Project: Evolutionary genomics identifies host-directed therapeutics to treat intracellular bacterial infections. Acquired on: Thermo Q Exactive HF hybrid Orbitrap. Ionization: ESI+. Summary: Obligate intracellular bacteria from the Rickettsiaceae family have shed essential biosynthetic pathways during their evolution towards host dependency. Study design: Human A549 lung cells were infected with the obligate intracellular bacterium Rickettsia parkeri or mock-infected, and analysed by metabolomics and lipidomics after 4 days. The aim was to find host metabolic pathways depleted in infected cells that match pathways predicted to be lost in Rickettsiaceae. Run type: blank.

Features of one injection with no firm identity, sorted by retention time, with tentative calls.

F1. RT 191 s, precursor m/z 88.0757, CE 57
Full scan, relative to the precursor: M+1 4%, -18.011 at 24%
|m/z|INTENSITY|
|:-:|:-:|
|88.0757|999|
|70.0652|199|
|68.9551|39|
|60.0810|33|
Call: C4H10NO+; most likely C4H9NO as [M+H]+. No structure assigned.
Chance of each structure for C4H9NO [M+H]+: 2-(1-Aziridinyl)ethanol, OCCN1CC1 0.28 | 2-aminobut-3-en-2-ol, C=CC(C)(N)O 0.04 | 3-aminobut-3-en-2-ol, C=C(N)C(C)O 0.04 | other 0.64
Annotated peaks: 88.0757: C4H10NO+ (precursor) | 70.0652: C4H8N+ loss of H2O | 60.0810: C3H10N+ loss of CO

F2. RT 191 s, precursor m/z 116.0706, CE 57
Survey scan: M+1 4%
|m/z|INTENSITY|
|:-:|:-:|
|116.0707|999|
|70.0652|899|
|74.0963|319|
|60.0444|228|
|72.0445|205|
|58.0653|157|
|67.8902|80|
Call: [M+H]+ of C5H9NO2; probably Proline, O=C(O)C1CCCN1 or a near isomer. Likely class: Carboxylic acids and derivatives.
Chance of each structure for C5H9NO2 [M+H]+: Proline, O=C(O)C1CCCN1 0.24 | 2-(prop-1-enylamino)acetic acid, CC=CNCC(=O)O 0.03 | other 0.73
Annotated peaks: 116.0707: C5H10NO2+ (precursor) | 72.0445: C3H6NO+ loss of C2H4O | 70.0652: C4H8N+ loss of CH2O2 | 60.0444: C2H6NO+ loss of C3H4O | 58.0653: C3H8N+ loss of C2H2O2

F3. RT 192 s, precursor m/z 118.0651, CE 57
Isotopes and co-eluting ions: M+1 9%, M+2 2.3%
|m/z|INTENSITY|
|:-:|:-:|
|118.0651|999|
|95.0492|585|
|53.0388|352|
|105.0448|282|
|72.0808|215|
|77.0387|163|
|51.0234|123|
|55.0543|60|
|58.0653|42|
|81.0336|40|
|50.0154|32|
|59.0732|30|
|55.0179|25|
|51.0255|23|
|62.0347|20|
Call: Ion formula C8H8N+; adduct and structure open.

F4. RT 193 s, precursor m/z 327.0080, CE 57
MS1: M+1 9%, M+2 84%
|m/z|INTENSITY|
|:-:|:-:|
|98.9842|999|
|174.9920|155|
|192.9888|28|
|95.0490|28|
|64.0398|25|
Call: [M+H]+ of C9H18Cl3O4P; a weak lead is Tris(1-chloro-2-propyl)phosphate, CC(CCl)OP(=O)(OC(C)CCl)OC(C)CCl or something close to it. Likely class: Organic phosphoric acids and derivatives.
Chance of each structure for C9H18Cl3O4P [M+H]+: Tris(1-chloro-2-propyl)phosphate, CC(CCl)OP(=O)(OC(C)CCl)OC(C)CCl 0.40 | Tris(2-chloropropyl) phosphate, CC(Cl)COP(=O)(OCC(C)Cl)OCC(C)Cl 0.08 | other 0.52

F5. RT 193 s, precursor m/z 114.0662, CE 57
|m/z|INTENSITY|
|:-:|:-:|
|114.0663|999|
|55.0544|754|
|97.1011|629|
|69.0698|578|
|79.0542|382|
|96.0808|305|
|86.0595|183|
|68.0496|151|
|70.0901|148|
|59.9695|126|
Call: Ion formula probably C4H8N3O+. The spectrum may be mixed.

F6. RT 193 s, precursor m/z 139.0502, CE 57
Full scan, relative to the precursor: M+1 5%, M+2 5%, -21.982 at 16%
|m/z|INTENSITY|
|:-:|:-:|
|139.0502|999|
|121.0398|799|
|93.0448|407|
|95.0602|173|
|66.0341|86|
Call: [M+H]+ of C6H6N2O2; best candidate, uncertain: Urocanic acid, O=C(O)C=Cc1cnc[nH]1. Likely class: Azoles.
Chance of each structure for C6H6N2O2 [M+H]+: Urocanic acid, O=C(O)C=Cc1cnc[nH]1 0.56 | other 0.44
Annotated peaks: 139.0502: C6H7N2O2+ (precursor) | 121.0398: C6H5N2O+ loss of H2O | 95.0602: C5H7N2+ loss of CO2 | 93.0448: C5H5N2+ loss of CH2O2 | 66.0341: C4H4N+ loss of C2H3NO2

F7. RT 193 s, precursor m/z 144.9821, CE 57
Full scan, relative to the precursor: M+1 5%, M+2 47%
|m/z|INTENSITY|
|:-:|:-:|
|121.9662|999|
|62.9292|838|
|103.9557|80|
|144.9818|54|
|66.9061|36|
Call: Reads as inorganic or metal-containing ion.

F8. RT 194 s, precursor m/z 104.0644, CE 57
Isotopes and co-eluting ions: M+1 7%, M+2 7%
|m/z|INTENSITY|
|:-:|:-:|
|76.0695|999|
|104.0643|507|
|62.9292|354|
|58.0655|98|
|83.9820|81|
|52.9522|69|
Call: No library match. No formula scored well. Mass differences fit CO to 76.0695.
